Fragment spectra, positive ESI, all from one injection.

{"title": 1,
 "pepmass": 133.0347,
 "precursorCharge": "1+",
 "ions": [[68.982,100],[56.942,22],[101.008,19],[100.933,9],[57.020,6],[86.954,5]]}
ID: Reads as magnesium adduct ion (MgC3H9O4+). Confidence 0.74. Retention 14.0 min.

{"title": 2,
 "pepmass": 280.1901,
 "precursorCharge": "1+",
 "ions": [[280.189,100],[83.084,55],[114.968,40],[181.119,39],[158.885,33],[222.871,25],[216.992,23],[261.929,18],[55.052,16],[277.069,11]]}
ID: Composition C14H27NNaO3+; not identified further. This ion alone may not settle the call. Much of the strong signal is not assigned to this ion. Retention 14.0 min.

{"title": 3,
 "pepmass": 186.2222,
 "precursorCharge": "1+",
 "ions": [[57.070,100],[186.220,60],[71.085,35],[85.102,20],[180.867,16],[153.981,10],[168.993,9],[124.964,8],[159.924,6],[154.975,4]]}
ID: Ion formula probably C12H28N+. Possibly formed in the source. Confidence 0.76. Retention 14.0 min.

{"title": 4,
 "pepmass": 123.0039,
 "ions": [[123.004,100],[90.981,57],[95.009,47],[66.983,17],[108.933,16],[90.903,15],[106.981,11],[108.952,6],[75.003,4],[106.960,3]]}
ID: Reads as inorganic or metal-containing ion. Confidence 0.80. Retention 14.0 min.

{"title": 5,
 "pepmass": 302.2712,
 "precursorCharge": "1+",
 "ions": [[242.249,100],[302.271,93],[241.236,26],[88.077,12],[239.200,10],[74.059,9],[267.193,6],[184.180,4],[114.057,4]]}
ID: Precursor loses C2H4O2 to 242.249. Tentative formulas, best first: C17H36NO3+, score 0.38. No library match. Retention 14.1 min.

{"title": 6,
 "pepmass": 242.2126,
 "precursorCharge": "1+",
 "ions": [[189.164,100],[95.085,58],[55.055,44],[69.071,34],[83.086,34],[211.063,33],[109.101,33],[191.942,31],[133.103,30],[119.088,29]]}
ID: Likely formula C14H27NO2 ([M+H]+, ion C14H28NO2+). Confidence 0.70. Retention 14.1 min.
Candidates for C14H27NO2 [M+H]+, with the chance of each: 14-aminotetradec-9-enoic acid, NCCCCC=CCCCCCCCC(=O)O: 0.31; none of these: 0.69

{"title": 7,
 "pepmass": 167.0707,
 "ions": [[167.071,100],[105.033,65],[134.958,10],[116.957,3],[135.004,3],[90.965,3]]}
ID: Tentatively 2-Hydroxyethyl benzoate, O=C(OCCO)c1ccccc1 (C9H10O3, [M+H]+). A better scan would help confirm this. Confidence 0.56. Retention 14.2 min.
Candidates for C9H10O3 [M+H]+, with the chance of each: 2-Hydroxyethyl benzoate, O=C(OCCO)c1ccccc1: 0.56; none of these: 0.44

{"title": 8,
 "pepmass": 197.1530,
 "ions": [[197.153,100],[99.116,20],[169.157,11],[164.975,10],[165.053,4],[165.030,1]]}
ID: Precursor loses CO to 169.157. Ion formula probably C12H21O2+. A better scan would help confirm this. Retention 14.3 min.

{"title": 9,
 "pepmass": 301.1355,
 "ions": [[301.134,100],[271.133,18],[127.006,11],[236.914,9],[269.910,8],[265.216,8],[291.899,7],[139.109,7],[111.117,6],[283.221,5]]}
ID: No confident formula. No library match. Retention 14.3 min.

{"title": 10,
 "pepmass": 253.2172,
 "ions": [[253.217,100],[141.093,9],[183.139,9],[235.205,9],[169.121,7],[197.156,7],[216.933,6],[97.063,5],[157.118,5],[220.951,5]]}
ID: Precursor loses H2O to 235.205. Likely formula C16H28O2 ([M+H]+, ion C16H29O2+). Retention 14.4 min.

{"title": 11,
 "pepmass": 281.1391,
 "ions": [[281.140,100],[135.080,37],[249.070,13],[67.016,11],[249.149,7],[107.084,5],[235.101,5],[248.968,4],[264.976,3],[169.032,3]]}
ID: Precursor loses C6H10O4 to 135.080. Composition C15H21O5+; not identified further. A better scan would help confirm this. Retention 14.5 min.

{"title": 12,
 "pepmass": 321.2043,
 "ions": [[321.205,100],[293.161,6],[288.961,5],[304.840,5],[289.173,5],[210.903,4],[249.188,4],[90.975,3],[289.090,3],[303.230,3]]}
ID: No confident formula. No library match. Retention 14.6 min.

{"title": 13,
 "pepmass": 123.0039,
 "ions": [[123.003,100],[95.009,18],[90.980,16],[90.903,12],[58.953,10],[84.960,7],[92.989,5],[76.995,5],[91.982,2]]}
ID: Reads as inorganic or metal-containing ion. Confidence 0.80. Retention 14.6 min.

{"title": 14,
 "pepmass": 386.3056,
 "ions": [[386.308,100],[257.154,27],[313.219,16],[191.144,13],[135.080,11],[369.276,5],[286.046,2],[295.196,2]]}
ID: Tentatively 2,2'-Methylenebis(6-tert-butyl-4-ethylphenol), CCc1cc(Cc2cc(CC)cc(C(C)(C)C)c2O)c(O)c(C(C)(C)C)c1 or a related isomer (C25H36O2, [M+NH4]+). Confidence 0.63. Retention 14.6 min.
Candidates for C25H36O2 [M+NH4]+, with the chance of each: 2,2'-Methylenebis(6-tert-butyl-4-ethylphenol), CCc1cc(Cc2cc(CC)cc(C(C)(C)C)c2O)c(O)c(C(C)(C)C)c1: 0.44; Cc1cc(C(C)(C)C)c(O)c(C)c1Cc1c(C)cc(C(C)(C)C)c(O)c1C: 0.17; none of these: 0.39

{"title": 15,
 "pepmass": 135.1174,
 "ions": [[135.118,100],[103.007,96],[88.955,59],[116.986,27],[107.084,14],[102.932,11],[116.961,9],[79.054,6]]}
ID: Ion formula probably C10H15+. Retention 14.7 min.

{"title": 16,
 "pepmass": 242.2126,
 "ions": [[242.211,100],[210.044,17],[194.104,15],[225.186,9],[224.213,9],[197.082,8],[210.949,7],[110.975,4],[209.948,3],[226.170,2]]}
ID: Precursor loses NH3 to 225.186. Composition C14H28NO2+; not identified further. A better scan would help confirm this. Retention 14.9 min.

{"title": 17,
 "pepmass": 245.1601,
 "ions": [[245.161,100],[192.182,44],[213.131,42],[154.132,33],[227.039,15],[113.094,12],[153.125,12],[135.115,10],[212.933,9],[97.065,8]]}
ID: No confident formula. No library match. Retention 14.9 min.

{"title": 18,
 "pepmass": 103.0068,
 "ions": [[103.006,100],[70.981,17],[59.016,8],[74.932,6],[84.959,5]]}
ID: Reads as inorganic or metal-containing ion. Confidence 0.80. Retention 15.3 min.

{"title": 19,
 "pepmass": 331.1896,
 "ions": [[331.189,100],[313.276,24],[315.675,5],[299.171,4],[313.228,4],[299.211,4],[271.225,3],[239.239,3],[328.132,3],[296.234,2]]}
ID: Ion formula probably C18H28NaO4+. A better scan would help confirm this. Retention 15.3 min.

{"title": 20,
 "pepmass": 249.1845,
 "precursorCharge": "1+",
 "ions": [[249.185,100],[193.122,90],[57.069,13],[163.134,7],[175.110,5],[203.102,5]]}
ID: Precursor loses C4H8 to 193.122. [M+H]+ of C16H24O2, probably 3',5'-Bis(tert-butyl)-4'-hydroxyacetophenone, CC(=O)c1cc(C(C)(C)C)c(O)c(C(C)(C)C)c1. Confidence 0.74. Retention 15.4 min.
Candidates for C16H24O2 [M+H]+, with the chance of each: 3',5'-Bis(tert-butyl)-4'-hydroxyacetophenone, CC(=O)c1cc(C(C)(C)C)c(O)c(C(C)(C)C)c1: 0.74; 1-(3,5-ditert-butyl-2-hydroxyphenyl)ethanone, CC(=O)c1cc(C(C)(C)C)cc(C(C)(C)C)c1O: 0.03; 7-tert-butyl-2,2,8-trimethyl-3,4-dihydrochromen-6-ol, Cc1c2c(cc(O)c1C(C)(C)C)CCC(C)(C)O2: 0.03; none of these: 0.20

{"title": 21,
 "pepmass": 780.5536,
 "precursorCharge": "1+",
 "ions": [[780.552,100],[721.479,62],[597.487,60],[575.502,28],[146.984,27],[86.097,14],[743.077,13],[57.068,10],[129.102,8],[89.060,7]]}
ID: Precursor loses C3H9N to 721.479. Likely the lipid PC 34:2 (C42H80NO8P, [M+Na]+). Confidence 0.74. Retention 15.4 min.

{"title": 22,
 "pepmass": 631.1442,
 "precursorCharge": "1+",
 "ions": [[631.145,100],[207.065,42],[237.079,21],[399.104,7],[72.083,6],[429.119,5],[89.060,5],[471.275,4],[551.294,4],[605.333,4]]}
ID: Likely formula C31H28O13 ([M+Na]+, ion C31H28NaO13+). This ion alone may not settle the call. Confidence 0.85. Retention 15.5 min.

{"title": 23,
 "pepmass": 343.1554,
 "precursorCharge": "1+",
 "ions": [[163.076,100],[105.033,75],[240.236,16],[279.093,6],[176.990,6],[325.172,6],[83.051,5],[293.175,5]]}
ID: Tentatively Di(propylene glycol) dibenzoate, CC(COCC(C)OC(=O)c1ccccc1)OC(=O)c1ccccc1 or a related isomer (C20H22O5, [M+H]+). A better scan would help confirm this. Confidence 0.63. Retention 15.5 min.
Candidates for C20H22O5 [M+H]+, with the chance of each: Di(propylene glycol) dibenzoate, CC(COCC(C)OC(=O)c1ccccc1)OC(=O)c1ccccc1: 0.25; 3-(3-benzoyloxypropoxy)propyl benzoate, O=C(OCCCOCCCOC(=O)c1ccccc1)c1ccccc1: 0.15; 2-(2-benzoyloxypropoxy)propyl benzoate, CC(COC(=O)c1ccccc1)OCC(C)OC(=O)c1ccccc1: 0.06; 2-(1-benzoyloxypropan-2-yloxy)propyl benzoate, CC(COC(=O)c1ccccc1)OC(C)COC(=O)c1ccccc1: 0.05; none of these: 0.49

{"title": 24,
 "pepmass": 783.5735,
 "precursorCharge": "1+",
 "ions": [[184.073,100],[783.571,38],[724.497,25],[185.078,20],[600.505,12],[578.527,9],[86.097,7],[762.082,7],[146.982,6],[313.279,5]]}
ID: Precursor loses C3H9N to 724.497. No confident formula. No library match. Retention 15.6 min.

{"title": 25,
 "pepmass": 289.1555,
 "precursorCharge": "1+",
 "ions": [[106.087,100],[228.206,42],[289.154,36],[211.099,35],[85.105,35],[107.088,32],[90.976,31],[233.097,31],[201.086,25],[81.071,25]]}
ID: Ion formula probably C12H27NaO4P+. A better scan would help confirm this. Much of the strong signal is not assigned to this ion. Retention 15.7 min.

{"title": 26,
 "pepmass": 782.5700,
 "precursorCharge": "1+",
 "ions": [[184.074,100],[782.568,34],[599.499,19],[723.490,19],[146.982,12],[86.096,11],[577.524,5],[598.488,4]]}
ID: Ion formula probably C42H82NNaO8P+. Confidence 0.64. Retention 15.7 min.

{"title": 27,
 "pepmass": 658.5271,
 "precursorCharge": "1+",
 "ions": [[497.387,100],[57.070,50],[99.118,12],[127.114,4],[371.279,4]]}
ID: Tentatively CCCCC(CC)C(=O)OCC(COC(=O)C(CC)CCCC)(COC(=O)C(CC)CCCC)COC(=O)C(CC)CCCC or a related isomer (C37H68O8, [M+NH4]+). Class: Carboxylic acids and derivatives. Confidence 0.51. Retention 15.7 min.
Candidates for C37H68O8 [M+NH4]+, with the chance of each: CCCCC(CC)C(=O)OCC(COC(=O)C(CC)CCCC)(COC(=O)C(CC)CCCC)COC(=O)C(CC)CCCC: 0.25; CCCC(CCC)C(=O)OCC(COC(=O)C(CCC)CCC)(COC(=O)C(CCC)CCC)COC(=O)C(CCC)CCC: 0.13; CC(C)C(C(=O)OCC(COC(=O)C(C(C)C)C(C)C)(COC(=O)C(C(C)C)C(C)C)COC(=O)C(C(C)C)C(C)C)C(C)C: 0.05; [3-octanoyloxy-2,2-bis(octanoyloxymethyl)propyl] octanoate, CCCCCCCC(=O)OCC(COC(=O)CCCCCCC)(COC(=O)CCCCCCC)COC(=O)CCCCCCC: 0.04; none of these: 0.53

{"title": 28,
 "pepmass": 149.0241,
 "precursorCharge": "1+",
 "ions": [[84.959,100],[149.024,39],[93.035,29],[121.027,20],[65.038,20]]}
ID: Ion formula probably C8H5O3+. Retention 15.7 min.

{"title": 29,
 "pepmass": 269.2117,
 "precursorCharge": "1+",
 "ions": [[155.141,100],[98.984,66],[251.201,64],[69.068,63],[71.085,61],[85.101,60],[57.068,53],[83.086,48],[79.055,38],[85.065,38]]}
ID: Precursor loses H2O to 251.201. Composition C16H29O3+; not identified further. Confidence 0.97. Retention 15.7 min.

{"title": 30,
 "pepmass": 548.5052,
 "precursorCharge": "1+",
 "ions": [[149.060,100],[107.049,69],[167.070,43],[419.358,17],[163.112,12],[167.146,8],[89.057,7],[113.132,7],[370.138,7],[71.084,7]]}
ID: Likely Irganox 1076, CCCCCCCCCCCCCCCCCCOC(=O)CCc1cc(C(C)(C)C)c(O)c(C(C)(C)C)c1 or a close isomer (C35H62O3, [M+NH4]+). Confidence 0.88. Retention 15.7 min.
Candidates for C35H62O3 [M+NH4]+, with the chance of each: Irganox 1076, CCCCCCCCCCCCCCCCCCOC(=O)CCc1cc(C(C)(C)C)c(O)c(C(C)(C)C)c1: 0.35; octadecyl 3-(2,3-ditert-butyl-4-hydroxyphenyl)propanoate, CCCCCCCCCCCCCCCCCCOC(=O)CCc1ccc(O)c(C(C)(C)C)c1C(C)(C)C: 0.05; none of these: 0.60

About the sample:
Species: Mus musculus
Instrument: 6545 Q-TOF LC/MS
Study design: Bronchoalveolar lavage fluid from mice with or without induced acute respiratory distress syndrome (ARDS) was profiled by untargeted LC-MS/MS. ARDS mice received sham, LPS, or engineered extracellular vesicles (IL4 or IL10) treatments, compared with healthy controls.
Sample metadata: extract: chloroform-methanol-water (1:3:1); treatment: ARDS, LPS; health: ARDS; latitude and longitude as deposited: 40.00 N, 83.02 W; material: bronchoalveolar lavage fluid
Data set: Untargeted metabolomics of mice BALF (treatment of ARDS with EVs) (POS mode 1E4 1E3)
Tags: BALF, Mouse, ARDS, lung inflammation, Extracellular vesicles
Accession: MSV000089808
